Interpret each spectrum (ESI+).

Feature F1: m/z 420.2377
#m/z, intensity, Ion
388.2128, 1.00, C22H30NO5+
420.2371, 0.60, C23H34NO6+ (precursor)
342.2083, 0.36, 
403.2186, 0.27, 
385.2026, 0.26, 
370.2032, 0.22, 
403.1726, 0.19, 
154.0865, 0.15, C8H12NO2+
357.2066, 0.14, C22H29O4+
95.0855, 0.13, C7H11+
325.1805, 0.13, C21H25O3+
112.0393, 0.13, C5H6NO2+
166.0868, 0.13, C9H12NO2+
343.1533, 0.12, C20H23O5+
133.1013, 0.11, C10H13+
157.1011, 0.08, C12H13+
95.0494, 0.07, C6H7O+
360.2197, 0.07, 
374.2339, 0.07, 
324.1975, 0.07, 
357.1680, 0.07, 
161.0958, 0.06, C11H13O+
353.1749, 0.06, C22H25O4+
339.1957, 0.06, C22H27O3+
371.1887, 0.06, 
107.0860, 0.06, C8H11+
119.0855, 0.06, C9H11+
325.1444, 0.06, C20H21O4+
211.1473, 0.06, C16H19+
151.0758, 0.06, C9H11O2+
159.0812, 0.06, C11H11O+
159.1167, 0.05, C12H15+
183.1176, 0.05, C14H15+
145.1016, 0.05, C11H13+
343.1909, 0.05, C21H27O4+
143.0858, 0.05, C11H11+
Call: Best ion formula, uncertain: C23H34NO6+. Eluted at 8.2 min.

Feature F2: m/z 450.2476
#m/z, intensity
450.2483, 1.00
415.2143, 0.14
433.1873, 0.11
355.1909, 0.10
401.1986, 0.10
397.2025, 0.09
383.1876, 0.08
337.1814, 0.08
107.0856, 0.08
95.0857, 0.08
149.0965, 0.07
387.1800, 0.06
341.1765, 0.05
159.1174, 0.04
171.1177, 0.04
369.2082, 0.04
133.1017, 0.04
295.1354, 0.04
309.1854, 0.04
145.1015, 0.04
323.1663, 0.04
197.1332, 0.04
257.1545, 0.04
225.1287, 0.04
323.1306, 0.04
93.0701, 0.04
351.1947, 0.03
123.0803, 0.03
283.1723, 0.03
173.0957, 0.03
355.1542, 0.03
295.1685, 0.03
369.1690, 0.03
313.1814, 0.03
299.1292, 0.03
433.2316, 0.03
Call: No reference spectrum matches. No confident formula. Fragments with one fitting formula: 149.0965 C10H13O+, 145.1015 C11H13+, 133.1017 C10H13+, 123.0803 C8H11O+, 107.0856 C8H11+, 95.0857 C7H11+, 93.0701 C7H9+. Eluted at 8.5 min.

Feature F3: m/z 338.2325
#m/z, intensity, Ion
321.2062, 1.00, C19H29O4+
293.2089, 0.56, 
321.1693, 0.47, 
275.1992, 0.36, 
306.1336, 0.35, 
123.1168, 0.29, C9H15+
303.1949, 0.28, C19H27O3+
275.1640, 0.27, C17H23O3+
95.0855, 0.27, C7H11+
285.1846, 0.25, C19H25O2+
303.1615, 0.19, 
289.1418, 0.14, 
338.2297, 0.14, C19H32NO4+ (precursor)
81.0701, 0.13, C6H9+
261.1831, 0.12, 
243.1384, 0.12, C16H19O2+
109.1010, 0.11, C8H13+
257.1894, 0.11, C18H25O+
261.1506, 0.11, 
119.0854, 0.10, C9H11+
173.1318, 0.10, C13H17+
121.1012, 0.10, C9H13+
183.1170, 0.09, C14H15+
189.1283, 0.09, C13H17O+
247.1330, 0.09, 
201.1280, 0.09, 
285.1480, 0.09, 
260.1731, 0.08, 
137.0961, 0.08, C9H13O+
163.1126, 0.08, C11H15O+
145.1016, 0.08, C11H13+
147.1163, 0.08, C11H15+
93.0699, 0.08, C7H9+
229.1225, 0.08, 
159.1170, 0.07, C12H15+
135.1163, 0.07, C10H15+
Call: Likely formula C19H28O4 ([M+NH4]+, ion C19H32NO4+). Eluted at 9.4 min.

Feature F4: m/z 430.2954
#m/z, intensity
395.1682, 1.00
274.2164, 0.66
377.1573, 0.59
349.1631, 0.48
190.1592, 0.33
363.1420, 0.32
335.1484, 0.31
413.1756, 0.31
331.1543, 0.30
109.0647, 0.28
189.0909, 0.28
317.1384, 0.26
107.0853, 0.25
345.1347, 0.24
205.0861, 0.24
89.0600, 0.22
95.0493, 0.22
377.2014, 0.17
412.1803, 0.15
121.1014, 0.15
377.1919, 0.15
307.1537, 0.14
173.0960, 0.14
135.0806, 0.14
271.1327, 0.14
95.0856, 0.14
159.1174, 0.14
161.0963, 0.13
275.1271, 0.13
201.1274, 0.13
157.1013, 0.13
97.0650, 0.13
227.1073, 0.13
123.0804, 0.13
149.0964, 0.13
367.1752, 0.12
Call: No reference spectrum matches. No confident formula. Fragments with one fitting formula: 157.1013 C12H13+, 149.0964 C10H13O+, 135.0806 C9H11O+, 123.0804 C8H11O+, 121.1014 C9H13+, 109.0647 C7H9O+, 107.0853 C8H11+, 97.0650 C6H9O+, 95.0856 C7H11+, 95.0493 C6H7O+, 89.0600 C4H9O2+. Eluted at 6.0 min.

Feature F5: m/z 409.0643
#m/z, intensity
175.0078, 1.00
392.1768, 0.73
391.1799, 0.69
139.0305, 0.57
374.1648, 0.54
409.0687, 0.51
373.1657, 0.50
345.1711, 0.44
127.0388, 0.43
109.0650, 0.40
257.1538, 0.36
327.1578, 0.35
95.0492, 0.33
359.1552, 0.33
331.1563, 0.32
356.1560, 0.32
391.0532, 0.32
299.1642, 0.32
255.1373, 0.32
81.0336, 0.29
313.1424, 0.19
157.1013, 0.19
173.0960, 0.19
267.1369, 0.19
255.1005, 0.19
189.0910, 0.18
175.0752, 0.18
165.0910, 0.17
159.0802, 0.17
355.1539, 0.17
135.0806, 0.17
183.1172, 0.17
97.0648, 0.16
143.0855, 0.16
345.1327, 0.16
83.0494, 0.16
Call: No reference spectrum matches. No confident formula. Losses from the precursor: H2O to 391.0532. Fragments with one fitting formula: 157.1013 C12H13+, 143.0855 C11H11+, 135.0806 C9H11O+, 127.0388 C6H7O3+, 109.0650 C7H9O+, 97.0648 C6H9O+, 95.0492 C6H7O+, 83.0494 C5H7O+, 81.0336 C5H5O+. Eluted at 5.3 min.

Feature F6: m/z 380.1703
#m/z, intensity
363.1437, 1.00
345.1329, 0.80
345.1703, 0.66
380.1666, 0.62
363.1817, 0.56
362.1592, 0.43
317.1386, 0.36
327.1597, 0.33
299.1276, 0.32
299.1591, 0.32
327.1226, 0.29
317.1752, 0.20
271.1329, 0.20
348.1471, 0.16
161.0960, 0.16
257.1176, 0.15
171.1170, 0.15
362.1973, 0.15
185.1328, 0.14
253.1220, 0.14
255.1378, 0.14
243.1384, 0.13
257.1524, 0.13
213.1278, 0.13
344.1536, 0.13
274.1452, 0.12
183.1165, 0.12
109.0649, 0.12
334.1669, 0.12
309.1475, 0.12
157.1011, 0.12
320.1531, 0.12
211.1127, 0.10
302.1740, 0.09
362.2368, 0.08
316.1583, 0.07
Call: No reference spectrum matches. No confident formula. Losses from the precursor: NH3 to 363.1437, H2O to 362.1592, H2O + NH3 to 345.1329. Fragments with one fitting formula: 171.1170 C13H15+, 157.1011 C12H13+, 109.0649 C7H9O+. Eluted at 5.3 min.

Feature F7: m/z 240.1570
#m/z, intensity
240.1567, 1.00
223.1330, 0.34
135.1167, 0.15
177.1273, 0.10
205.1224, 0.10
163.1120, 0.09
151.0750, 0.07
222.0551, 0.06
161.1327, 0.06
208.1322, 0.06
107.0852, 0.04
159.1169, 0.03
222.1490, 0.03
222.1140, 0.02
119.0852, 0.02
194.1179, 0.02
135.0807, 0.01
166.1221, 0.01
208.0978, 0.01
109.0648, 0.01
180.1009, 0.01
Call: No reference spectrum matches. No confident formula. Eluted at 5.8 min.

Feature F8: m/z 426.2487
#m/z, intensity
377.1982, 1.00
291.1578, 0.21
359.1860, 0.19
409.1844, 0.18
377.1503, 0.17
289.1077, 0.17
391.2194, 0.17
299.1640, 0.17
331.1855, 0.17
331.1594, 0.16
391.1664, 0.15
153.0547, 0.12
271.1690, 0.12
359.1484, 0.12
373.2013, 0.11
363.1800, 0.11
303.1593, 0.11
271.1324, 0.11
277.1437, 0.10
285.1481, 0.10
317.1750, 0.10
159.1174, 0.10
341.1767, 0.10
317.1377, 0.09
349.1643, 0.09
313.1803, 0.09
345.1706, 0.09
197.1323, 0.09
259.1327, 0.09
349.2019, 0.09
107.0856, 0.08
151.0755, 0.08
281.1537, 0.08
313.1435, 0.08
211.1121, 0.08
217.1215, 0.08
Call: Likely formula C22H32O7 ([M+NH4]+, ion C22H36NO7+). Eluted at 8.5 min.

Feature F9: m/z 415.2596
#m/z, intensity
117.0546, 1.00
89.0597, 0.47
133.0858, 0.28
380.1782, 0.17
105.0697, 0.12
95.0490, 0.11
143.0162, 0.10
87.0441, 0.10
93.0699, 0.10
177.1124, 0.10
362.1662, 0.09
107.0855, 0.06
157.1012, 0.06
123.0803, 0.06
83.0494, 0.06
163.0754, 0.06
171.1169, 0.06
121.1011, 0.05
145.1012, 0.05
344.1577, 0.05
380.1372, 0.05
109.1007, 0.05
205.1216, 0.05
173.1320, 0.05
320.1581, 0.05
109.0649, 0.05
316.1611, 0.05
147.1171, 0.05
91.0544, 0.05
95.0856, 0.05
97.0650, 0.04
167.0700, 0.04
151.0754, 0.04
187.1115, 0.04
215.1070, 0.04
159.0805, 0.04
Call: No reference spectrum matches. Ranked ion formulas (unconfirmed): C22H40O5P+ 0.08. Fragments with one fitting formula: 171.1169 C13H15+, 157.1012 C12H13+, 145.1012 C11H13+, 133.0858 C6H13O3+, 123.0803 C8H11O+, 121.1011 C9H13+, 117.0546 C5H9O3+, 109.1007 C8H13+, 107.0855 C8H11+, 105.0697 C8H9+, 95.0490 C6H7O+, 93.0699 C7H9+, 89.0597 C4H9O2+, 87.0441 C4H7O2+, 83.0494 C5H7O+. Eluted at 5.7 min.

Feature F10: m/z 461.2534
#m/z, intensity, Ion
123.0804, 1.00, C8H11O+
107.0855, 1.00, C8H11+
133.1013, 0.94, C10H13+
429.1911, 0.88, 
121.1014, 0.86, C9H13+
131.0854, 0.81, C10H11+
95.0855, 0.73, C7H11+
157.1010, 0.45, C12H13+
187.1119, 0.42, C13H15O+
81.0702, 0.42, C6H9+
171.1172, 0.41, C13H15+
443.1984, 0.40, 
109.1015, 0.40, C8H13+
173.0964, 0.38, C12H13O+
143.0853, 0.37, C11H11+
119.0855, 0.36, C9H11+
205.1222, 0.36, C13H17O2+
109.0646, 0.36, C7H9O+
83.0490, 0.36, C5H7O+
117.0693, 0.36, C9H9+
95.0490, 0.35, C6H7O+
173.1316, 0.33, C13H17+
161.1326, 0.33, C12H17+
215.1081, 0.32, 
197.1324, 0.32, C15H17+
231.1381, 0.31, C15H19O2+
165.0912, 0.31, C10H13O2+
111.0803, 0.31, C7H11O+
135.0801, 0.30, C9H11O+
189.0909, 0.30, C12H13O2+
177.0918, 0.30, C11H13O2+
227.1064, 0.30, C15H15O2+
161.0958, 0.30, C11H13O+
97.0647, 0.29, C6H9O+
213.1276, 0.29, C15H17O+
159.0806, 0.29, C11H11O+
Call: Likely formula C26H36O7 ([M+H]+, ion C26H37O7+). Eluted at 9.3 min.

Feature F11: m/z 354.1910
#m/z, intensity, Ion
337.1273, 1.00, 
319.1544, 0.87, C18H23O5+
337.1650, 0.83, C18H25O6+
301.1428, 0.61, C18H21O4+
319.1173, 0.55, 
354.1909, 0.53, C18H28NO6+ (precursor)
291.1225, 0.50, C16H19O5+
273.1146, 0.40, 
273.1460, 0.39, 
291.1590, 0.27, C17H23O4+
259.1322, 0.24, C16H19O3+
231.1381, 0.23, C15H19O2+
283.1331, 0.22, C18H19O3+
229.1223, 0.19, C15H17O2+
171.1167, 0.19, C13H15+
227.1069, 0.18, C15H15O2+
301.1057, 0.17, 
203.1069, 0.17, C13H15O2+
336.1440, 0.17, 
217.1221, 0.17, C14H17O2+
255.1378, 0.16, C17H19O2+
189.0909, 0.16, C12H13O2+
336.1816, 0.15, C18H26NO5+
185.1319, 0.14, C14H17+
175.0757, 0.14, C11H11O2+
187.1117, 0.13, C13H15O+
257.1536, 0.13, C17H21O2+
173.0968, 0.13, C12H13O+
199.1116, 0.13, 
245.1180, 0.13, C15H17O3+
145.1013, 0.13, C11H13+
157.1016, 0.12, C12H13+
107.0855, 0.12, C8H11+
109.0648, 0.12, C7H9O+
318.1392, 0.12, 
175.1120, 0.08, C12H15O+
Call: Likely formula C18H24O6 ([M+NH4]+, ion C18H28NO6+). Eluted at 4.7 min.

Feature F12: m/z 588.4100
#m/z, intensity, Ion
588.4077, 1.00, C30H55N5NaO5+ (precursor)
135.0807, 0.08, C9H11O+
163.0751, 0.08, C10H11O2+
203.8878, 0.06, 
151.0752, 0.06, C9H11O2+
152.8319, 0.06, 
83.0493, 0.06, C5H7O+
Call: [M+Na]+ of C30H55N5O5; best candidate, uncertain: O=C1CCCCCNC(=O)CCCCCNC(=O)CCCCCNC(=O)CCCCCNC(=O)CCCCCN1. Another ion of the same compound would help confirm this. Eluted at 4.9 min.

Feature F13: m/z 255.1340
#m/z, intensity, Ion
213.1233, 1.00, C10H17N2O3+
173.1399, 0.32, 
237.1127, 0.26, 
237.1237, 0.24, C12H17N2O3+
195.1149, 0.23, 
149.0962, 0.19, C10H13O+
191.1069, 0.19, 
223.1442, 0.18, 
177.0910, 0.18, C11H13O2+
238.1071, 0.16, C12H16NO4+
124.0757, 0.16, C7H10NO+
223.1083, 0.15, C11H15N2O3+
186.1365, 0.14, 
210.1121, 0.13, C11H16NO3+
109.0649, 0.12, C7H9O+
219.1011, 0.11, 
156.1131, 0.10, 
83.0494, 0.07, C5H7O+
99.0440, 0.07, C5H7O2+
123.0804, 0.07, C8H11O+
135.0801, 0.07, C9H11O+
163.1113, 0.06, C11H15O+
151.0757, 0.06, C9H11O2+
192.1016, 0.06, C11H14NO2+
93.0699, 0.05, C7H9+
209.1158, 0.05, 
114.0915, 0.05, C6H12NO+
137.0966, 0.05, C9H13O+
121.0651, 0.05, C8H9O+
153.0912, 0.05, C9H13O2+
110.0601, 0.05, C6H8NO+
121.1008, 0.05, C9H13+
125.0593, 0.05, C7H9O2+
79.0548, 0.05, C6H7+
95.0494, 0.05, C6H7O+
133.1014, 0.04, C10H13+
Call: Likely formula C12H18N2O4 ([M+H]+, ion C12H19N2O4+). Eluted at 3.6 min.

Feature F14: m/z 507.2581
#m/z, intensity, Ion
507.2601, 1.00, C27H39O9+ (precursor)
133.1012, 0.30, C10H13+
119.0857, 0.26, C9H11+
131.0855, 0.24, C10H11+
95.0856, 0.24, C7H11+
93.0703, 0.20, C7H9+
105.0699, 0.15, C8H9+
213.1279, 0.14, C15H17O+
175.1127, 0.14, 
107.0854, 0.13, C8H11+
157.1016, 0.13, C12H13+
159.1169, 0.13, C12H15+
489.2420, 0.13, 
135.0802, 0.13, C9H11O+
161.0962, 0.12, C11H13O+
137.0958, 0.12, C9H13O+
229.1219, 0.12, C15H17O2+
121.1010, 0.12, C9H13+
197.1324, 0.12, C15H17+
95.0491, 0.11, C6H7O+
109.1010, 0.11, C8H13+
191.1070, 0.11, C12H15O2+
139.0750, 0.10, C8H11O2+
151.0759, 0.10, C9H11O2+
167.0708, 0.10, C9H11O3+
111.0802, 0.10, C7H11O+
171.1166, 0.10, C13H15+
237.1300, 0.10, 
147.1172, 0.10, C11H15+
173.0959, 0.10, C12H13O+
153.0547, 0.09, C8H9O3+
193.0858, 0.09, C11H13O3+
227.1078, 0.09, 
123.0808, 0.09, C8H11O+
121.0645, 0.09, C8H9O+
81.0700, 0.09, C6H9+
Call: Best ion formula, uncertain: C27H39O9+. Eluted at 9.4 min.

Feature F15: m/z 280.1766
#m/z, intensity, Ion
203.1289, 1.00, C11H15N4+
280.1770, 0.89, C13H22N5O2+ (precursor)
231.1242, 0.71, C12H15N4O+
263.1503, 0.24, C13H19N4O2+
248.1506, 0.22, C12H18N5O+
206.1298, 0.15, 
262.1449, 0.14, 
248.1279, 0.09, 
262.1103, 0.08, 
245.1164, 0.07, 
263.1264, 0.07, 
220.1340, 0.06, 
Call: Likely formula C13H21N5O2 ([M+H]+, ion C13H22N5O2+). Eluted at 5.5 min.

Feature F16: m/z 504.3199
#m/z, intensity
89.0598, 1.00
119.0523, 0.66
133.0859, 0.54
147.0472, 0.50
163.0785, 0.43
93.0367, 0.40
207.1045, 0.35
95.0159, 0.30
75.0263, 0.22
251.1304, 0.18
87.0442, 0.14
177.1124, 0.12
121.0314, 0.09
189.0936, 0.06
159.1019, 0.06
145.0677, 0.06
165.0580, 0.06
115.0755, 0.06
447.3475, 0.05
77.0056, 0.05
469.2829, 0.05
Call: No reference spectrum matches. No confident formula. Fragments with one fitting formula: 159.1019 C8H15O3+, 133.0859 C6H13O3+, 115.0755 C6H11O2+, 89.0598 C4H9O2+, 87.0442 C4H7O2+. Eluted at 6.0 min.

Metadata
Source given for the study: environmental samples
Acquired on: Q Exactive
Study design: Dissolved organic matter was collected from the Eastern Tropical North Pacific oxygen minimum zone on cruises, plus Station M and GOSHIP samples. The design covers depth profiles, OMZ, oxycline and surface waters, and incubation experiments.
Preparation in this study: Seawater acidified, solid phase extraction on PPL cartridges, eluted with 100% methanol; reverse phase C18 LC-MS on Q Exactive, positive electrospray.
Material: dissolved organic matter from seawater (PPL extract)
Extract: solid phase extraction (PPL), methanol
Method: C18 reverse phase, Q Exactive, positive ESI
Dataset: Lab ETNP 2017 and 2018
Keywords: DOM, marine metabolomes
MassIVE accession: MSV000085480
